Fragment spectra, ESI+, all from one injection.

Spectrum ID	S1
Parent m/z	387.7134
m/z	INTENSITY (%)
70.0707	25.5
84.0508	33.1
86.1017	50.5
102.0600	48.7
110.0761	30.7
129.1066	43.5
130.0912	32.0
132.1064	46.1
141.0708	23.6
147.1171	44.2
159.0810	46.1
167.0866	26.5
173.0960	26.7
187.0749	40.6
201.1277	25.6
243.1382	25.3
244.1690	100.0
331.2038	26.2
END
No annotation. Eluted at 157 s.

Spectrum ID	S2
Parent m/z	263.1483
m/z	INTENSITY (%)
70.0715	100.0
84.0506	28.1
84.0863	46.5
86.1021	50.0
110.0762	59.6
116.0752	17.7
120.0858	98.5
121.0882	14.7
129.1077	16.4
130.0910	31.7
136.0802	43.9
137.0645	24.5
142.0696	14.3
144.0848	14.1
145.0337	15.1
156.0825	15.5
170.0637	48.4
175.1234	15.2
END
Unassigned. Eluted at 155 s.

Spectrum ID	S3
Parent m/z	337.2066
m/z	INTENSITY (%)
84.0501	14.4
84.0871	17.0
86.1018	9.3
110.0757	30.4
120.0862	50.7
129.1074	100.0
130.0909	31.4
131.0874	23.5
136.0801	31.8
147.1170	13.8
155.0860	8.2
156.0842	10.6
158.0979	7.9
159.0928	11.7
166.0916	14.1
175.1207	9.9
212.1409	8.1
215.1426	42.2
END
Unassigned. Eluted at 147 s.

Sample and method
Sample origin: Mus musculus
MS platform: impact
Study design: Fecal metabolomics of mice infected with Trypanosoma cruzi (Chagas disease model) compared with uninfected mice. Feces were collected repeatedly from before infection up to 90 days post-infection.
Material: feces
Extract: 50% methanol
Health: healthy
Infection phase: post
Latitude and longitude as deposited: 32.84 N, 117.26 W
Method: LC-MS C18 positive ESI, maXis Impact
Time: day 24 post-infection
Treatment: uninfected control
